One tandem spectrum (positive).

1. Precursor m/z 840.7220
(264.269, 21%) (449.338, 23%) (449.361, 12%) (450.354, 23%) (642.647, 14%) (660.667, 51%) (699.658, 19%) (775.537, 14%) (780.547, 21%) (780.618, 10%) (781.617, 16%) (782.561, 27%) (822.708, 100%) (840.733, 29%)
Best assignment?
Best ion formula, uncertain: C50H98NO8+. Observed at 532 s.

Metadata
Source: Homo sapiens
Material: plasma
Clinical group: control
Data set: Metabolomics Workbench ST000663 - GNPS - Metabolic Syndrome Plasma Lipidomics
